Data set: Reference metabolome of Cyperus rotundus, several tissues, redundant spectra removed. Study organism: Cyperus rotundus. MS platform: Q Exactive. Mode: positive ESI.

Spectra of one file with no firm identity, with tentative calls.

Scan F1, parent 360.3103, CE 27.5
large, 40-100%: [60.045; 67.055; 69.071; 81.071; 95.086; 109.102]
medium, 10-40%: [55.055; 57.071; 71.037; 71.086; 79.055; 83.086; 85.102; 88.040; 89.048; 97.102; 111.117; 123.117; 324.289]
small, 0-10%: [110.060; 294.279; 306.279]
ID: Ion C20H42NO4+, likely [M+H]+ of C20H41NO4; structure open. Estimated probability 0.81.
Peak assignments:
- 324.289 C20H38NO2+
- 306.279 C20H36NO+
- 294.279 C19H36NO+
- 123.117 C9H15+
- 111.117 C8H15+
- 110.060 C6H8NO+
- 109.102 C8H13+
- 97.102 C7H13+
- 95.086 C7H11+
- 88.040 C3H6NO2+
- 85.102 C6H13+
- 83.086 C6H11+
- 81.071 C6H9+
- 79.055 C6H7+
- 71.086 C5H11+
- 69.071 C5H9+
- 67.055 C5H7+
- 60.045 C2H6NO+
- 57.071 C4H9+
- 55.055 C4H7+

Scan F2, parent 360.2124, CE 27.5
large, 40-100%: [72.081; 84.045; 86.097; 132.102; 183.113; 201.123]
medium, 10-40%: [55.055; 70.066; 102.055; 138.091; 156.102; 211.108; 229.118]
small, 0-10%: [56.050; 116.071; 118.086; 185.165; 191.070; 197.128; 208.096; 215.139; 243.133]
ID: Tentatively Glu-Val-Leu, CC(C)CC(NC(=O)C(NC(=O)C(N)CCC(=O)O)C(C)C)C(=O)O or a related isomer (C16H29N3O6, [M+H]+). Estimated probability 0.52.
Peak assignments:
- 229.118 C10H17N2O4+
- 215.139 C10H19N2O3+
- 211.108 C10H15N2O3+
- 201.123 C9H17N2O3+
- 197.128 C10H17N2O2+
- 191.070 C11H11O3+
- 185.165 C10H21N2O+
- 183.113 C9H15N2O2+
- 156.102 C8H14NO2+
- 138.091 C8H12NO+
- 132.102 C6H14NO2+
- 118.086 C5H12NO2+
- 102.055 C4H8NO2+
- 86.097 C5H12N+
- 84.045 C4H6NO+
- 72.081 C4H10N+
- 70.066 C4H8N+
- 55.055 C4H7+
Chance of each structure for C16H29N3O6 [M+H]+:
- Glu-Val-Ile, CCC(C)C(NC(=O)C(NC(=O)C(N)CCC(=O)O)C(C)C)C(=O)O: 30%
- Glu-Val-Leu, CC(C)CC(NC(=O)C(NC(=O)C(N)CCC(=O)O)C(C)C)C(=O)O: 10%
- something else: 60%

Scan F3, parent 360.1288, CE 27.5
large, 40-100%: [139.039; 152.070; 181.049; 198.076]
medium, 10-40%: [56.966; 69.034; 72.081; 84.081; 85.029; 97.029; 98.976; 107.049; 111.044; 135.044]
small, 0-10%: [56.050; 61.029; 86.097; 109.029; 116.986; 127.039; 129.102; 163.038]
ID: [M+H]+ of C15H21NO9; best candidate, uncertain: O=C(O)C(Cc1ccc(O)c(O)c1)NC1OC(CO)C(O)C(O)C1O. Likely class: Carboxylic acids and derivatives. Estimated probability 0.51.
Peak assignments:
- 198.076 C9H12NO4+
- 181.049 C9H9O4+
- 163.038 C9H7O3+
- 152.070 C8H10NO2+
- 139.039 C7H7O3+
- 135.044 C8H7O2+
- 127.039 C6H7O3+
- 111.044 C6H7O2+
- 109.029 C6H5O2+
- 107.049 C7H7O+
- 97.029 C5H5O2+
- 86.097 C5H12N+
- 85.029 C4H5O2+
- 84.081 C5H10N+
- 72.081 C4H10N+
- 69.034 C4H5O+
- 61.029 C2H5O2+
- 56.050 C3H6N+
Chance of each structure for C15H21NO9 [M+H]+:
- O=C(O)C(Cc1ccc(O)c(O)c1)NC1OC(CO)C(O)C(O)C1O: 51%
- DOPA 3'-glucoside, NC(Cc1ccc(O)c(OC2OC(CO)C(O)C(O)C2O)c1)C(=O)O: 10%
- something else: 39%

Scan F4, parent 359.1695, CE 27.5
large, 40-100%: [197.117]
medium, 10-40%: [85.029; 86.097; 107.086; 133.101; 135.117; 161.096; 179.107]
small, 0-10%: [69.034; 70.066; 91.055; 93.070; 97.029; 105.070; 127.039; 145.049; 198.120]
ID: Neutral losses: C6H10O5 to 197.117, C6H12O6 to 179.107. Fragments with one fitting formula: 135.117 C10H15+, 133.101 C10H13+, 127.039 C6H7O3+, 107.086 C8H11+, 105.070 C8H9+, 97.029 C5H5O2+, 93.070 C7H9+, 91.055 C7H7+, 86.097 C5H12N+, 85.029 C4H5O2+. No confident formula. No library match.

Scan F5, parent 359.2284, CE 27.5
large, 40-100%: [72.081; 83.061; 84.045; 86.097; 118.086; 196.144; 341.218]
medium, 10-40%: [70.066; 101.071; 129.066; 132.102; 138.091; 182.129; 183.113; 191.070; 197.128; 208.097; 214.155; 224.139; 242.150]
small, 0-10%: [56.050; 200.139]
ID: Tentatively Gln-Val-Leu, CC(C)CC(NC(=O)C(NC(=O)C(N)CCC(N)=O)C(C)C)C(=O)O or a related isomer (C16H30N4O5, [M+H]+). Estimated probability 0.51.
Peak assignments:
- 341.218 C16H29N4O4+
- 242.150 C11H20N3O3+
- 224.139 C11H18N3O2+
- 214.155 C10H20N3O2+
- 200.139 C9H18N3O2+
- 197.128 C10H17N2O2+
- 196.144 C10H18N3O+
- 191.070 C11H11O3+
- 183.113 C9H15N2O2+
- 182.129 C9H16N3O+
- 138.091 C8H12NO+
- 132.102 C6H14NO2+
- 129.066 C5H9N2O2+
- 118.086 C5H12NO2+
- 101.071 C4H9N2O+
- 86.097 C5H12N+
- 84.045 C4H6NO+
- 83.061 C4H7N2+
- 72.081 C4H10N+
- 70.066 C4H8N+
- 56.050 C3H6N+
Chance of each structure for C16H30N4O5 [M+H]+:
- Gln-Val-Leu, CC(C)CC(NC(=O)C(NC(=O)C(N)CCC(N)=O)C(C)C)C(=O)O: 26%
- Gln-Val-Ile, CCC(C)C(NC(=O)C(NC(=O)C(N)CCC(N)=O)C(C)C)C(=O)O: 7%
- something else: 67%

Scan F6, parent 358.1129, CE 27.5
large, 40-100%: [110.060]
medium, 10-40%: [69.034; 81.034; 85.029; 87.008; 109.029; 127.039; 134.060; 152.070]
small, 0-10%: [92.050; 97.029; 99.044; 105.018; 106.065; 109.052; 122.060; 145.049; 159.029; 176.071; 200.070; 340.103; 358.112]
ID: Tentatively Nc1ccc(OC2OC(COC(=O)CC(=O)O)C(O)C(O)C2O)cc1 or a related isomer (C15H19NO9, [M+H]+). Estimated probability 0.59.
Peak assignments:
- 358.112 C15H20NO9+ (precursor)
- 340.103 C15H18NO8+
- 200.070 C12H10NO2+
- 176.071 C10H10NO2+
- 159.029 C6H7O5+
- 152.070 C8H10NO2+
- 145.049 C6H9O4+
- 134.060 C8H8NO+
- 127.039 C6H7O3+
- 122.060 C7H8NO+
- 110.060 C6H8NO+
- 109.029 C6H5O2+
- 106.065 C7H8N+
- 105.018 C3H5O4+
- 99.044 C5H7O2+
- 97.029 C5H5O2+
- 92.050 C6H6N+
- 87.008 C3H3O3+
- 85.029 C4H5O2+
- 81.034 C5H5O+
- 69.034 C4H5O+
Chance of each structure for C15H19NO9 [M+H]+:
- Nc1ccc(OC2OC(COC(=O)CC(=O)O)C(O)C(O)C2O)cc1: 59%
- something else: 41%

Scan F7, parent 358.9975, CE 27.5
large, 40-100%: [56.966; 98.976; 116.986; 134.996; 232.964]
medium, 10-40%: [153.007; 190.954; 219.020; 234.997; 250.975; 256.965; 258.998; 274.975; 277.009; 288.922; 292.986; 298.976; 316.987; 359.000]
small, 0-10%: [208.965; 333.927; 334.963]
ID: Likely inorganic or metal-containing ion. Estimated probability 0.80.

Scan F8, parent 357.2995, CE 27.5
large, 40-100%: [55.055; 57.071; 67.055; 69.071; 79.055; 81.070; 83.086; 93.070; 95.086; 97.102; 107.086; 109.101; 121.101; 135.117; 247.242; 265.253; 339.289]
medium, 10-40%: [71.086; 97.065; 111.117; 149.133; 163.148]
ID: Tentatively the lipid MG 18:1 (C21H40O4, [M+H]+). Estimated probability 0.51.
Peak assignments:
- 339.289 C21H39O3+
- 265.253 C18H33O+
- 247.242 C18H31+
- 163.148 C12H19+
- 149.133 C11H17+
- 135.117 C10H15+
- 121.101 C9H13+
- 111.117 C8H15+
- 109.101 C8H13+
- 107.086 C8H11+
- 97.102 C7H13+
- 97.065 C6H9O+
- 95.086 C7H11+
- 93.070 C7H9+
- 83.086 C6H11+
- 81.070 C6H9+
- 79.055 C6H7+
- 71.086 C5H11+
- 69.071 C5H9+
- 67.055 C5H7+
- 57.071 C4H9+
- 55.055 C4H7+

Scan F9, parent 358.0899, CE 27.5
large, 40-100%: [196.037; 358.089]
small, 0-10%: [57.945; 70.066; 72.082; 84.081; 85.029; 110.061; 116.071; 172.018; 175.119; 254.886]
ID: Neutral losses: C6H10O5 to 196.037. Fragments with one fitting formula: 110.061 C6H8NO+. No confident formula. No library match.

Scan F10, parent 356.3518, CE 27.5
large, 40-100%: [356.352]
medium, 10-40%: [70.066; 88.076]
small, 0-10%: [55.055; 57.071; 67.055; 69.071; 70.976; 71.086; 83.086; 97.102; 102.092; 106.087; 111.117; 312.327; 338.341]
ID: [M+H]+ of C22H45NO2; probably n-oleyldiethanolamine, CCCCCCCCC=CCCCCCCCCN(CCO)CCO or a near isomer. Estimated probability 0.72.
Peak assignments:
- 356.352 C22H46NO2+ (precursor)
- 338.341 C22H44NO+
- 106.087 C4H12NO2+
- 102.092 C5H12NO+
- 97.102 C7H13+
- 88.076 C4H10NO+
- 83.086 C6H11+
- 71.086 C5H11+
- 70.066 C4H8N+
- 69.071 C5H9+
- 57.071 C4H9+
- 55.055 C4H7+
Chance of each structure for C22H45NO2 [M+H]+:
- n-oleyldiethanolamine, CCCCCCCCC=CCCCCCCCCN(CCO)CCO: 72%
- something else: 28%

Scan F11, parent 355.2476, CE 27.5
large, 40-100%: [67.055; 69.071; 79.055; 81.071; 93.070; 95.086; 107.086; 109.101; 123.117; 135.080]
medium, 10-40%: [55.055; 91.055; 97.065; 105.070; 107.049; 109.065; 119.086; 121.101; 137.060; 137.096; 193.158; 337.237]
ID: Neutral losses: H2O to 337.237. Fragments with one fitting formula: 137.096 C9H13O+, 137.060 C8H9O2+, 135.080 C9H11O+, 123.117 C9H15+, 121.101 C9H13+, 119.086 C9H11+, 109.101 C8H13+, 109.065 C7H9O+, 107.086 C8H11+, 107.049 C7H7O+, 105.070 C8H9+, 97.065 C6H9O+, 95.086 C7H11+, 93.070 C7H9+, 91.055 C7H7+, 79.055 C6H7+. No confident formula. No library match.

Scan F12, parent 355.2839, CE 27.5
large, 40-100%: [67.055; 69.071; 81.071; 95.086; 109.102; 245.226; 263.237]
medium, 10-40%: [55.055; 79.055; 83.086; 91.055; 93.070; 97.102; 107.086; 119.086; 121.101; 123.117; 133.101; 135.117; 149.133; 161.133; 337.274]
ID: Ion C21H39O4+, likely [M+H]+ of C21H38O4; structure open. Estimated probability 0.97.
Peak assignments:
- 337.274 C21H37O3+
- 263.237 C18H31O+
- 245.226 C18H29+
- 161.133 C12H17+
- 149.133 C11H17+
- 135.117 C10H15+
- 133.101 C10H13+
- 123.117 C9H15+
- 121.101 C9H13+
- 119.086 C9H11+
- 109.102 C8H13+
- 107.086 C8H11+
- 97.102 C7H13+
- 95.086 C7H11+
- 93.070 C7H9+
- 91.055 C7H7+
- 83.086 C6H11+
- 81.071 C6H9+
- 79.055 C6H7+
- 69.071 C5H9+
- 67.055 C5H7+
- 55.055 C4H7+

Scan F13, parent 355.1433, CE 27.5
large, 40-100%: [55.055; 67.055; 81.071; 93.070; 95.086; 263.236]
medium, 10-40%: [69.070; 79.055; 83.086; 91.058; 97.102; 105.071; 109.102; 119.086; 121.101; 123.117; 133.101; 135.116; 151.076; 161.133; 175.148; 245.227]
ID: Fragments with one fitting formula: 161.133 C12H17+, 151.076 C9H11O2+, 133.101 C10H13+, 123.117 C9H15+, 121.101 C9H13+, 109.102 C8H13+, 97.102 C7H13+, 95.086 C7H11+, 93.070 C7H9+, 83.086 C6H11+, 69.070 C5H9+. No confident formula. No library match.

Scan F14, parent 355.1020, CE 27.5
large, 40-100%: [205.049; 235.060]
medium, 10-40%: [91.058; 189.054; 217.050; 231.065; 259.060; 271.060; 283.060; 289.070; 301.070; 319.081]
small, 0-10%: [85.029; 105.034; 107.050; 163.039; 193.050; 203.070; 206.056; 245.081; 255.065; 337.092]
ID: [M+H]+ of C16H18O9; best candidate, uncertain: Biflorin, Cc1cc(=O)c2c(O)c(C3OC(CO)C(O)C(O)C3O)c(O)cc2o1. Estimated probability 0.58.
Peak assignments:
- 337.092 C16H17O8+
- 319.081 C16H15O7+
- 301.070 C16H13O6+
- 289.070 C15H13O6+
- 283.060 C16H11O5+
- 271.060 C15H11O5+
- 259.060 C14H11O5+
- 255.065 C15H11O4+
- 245.081 C14H13O4+
- 235.060 C12H11O5+
- 231.065 C13H11O4+
- 217.050 C12H9O4+
- 205.049 C11H9O4+
- 203.070 C12H11O3+
- 193.050 C10H9O4+
- 189.054 C11H9O3+
- 163.039 C9H7O3+
- 107.050 C7H7O+
- 105.034 C7H5O+
- 85.029 C4H5O2+
Chance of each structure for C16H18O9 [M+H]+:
- Biflorin, Cc1cc(=O)c2c(O)c(C3OC(CO)C(O)C(O)C3O)c(O)cc2o1: 58%
- Isobiflorin, Cc1cc(=O)c2c(O)cc(O)c(C3OC(CO)C(O)C(O)C3O)c2o1: 5%
- something else: 37%

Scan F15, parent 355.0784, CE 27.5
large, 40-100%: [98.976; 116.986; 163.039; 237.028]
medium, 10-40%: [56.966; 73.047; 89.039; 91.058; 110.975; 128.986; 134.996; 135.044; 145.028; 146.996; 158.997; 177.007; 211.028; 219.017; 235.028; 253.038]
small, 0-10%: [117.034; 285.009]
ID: Fragments with one fitting formula: 89.039 C7H5+. No confident formula. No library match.
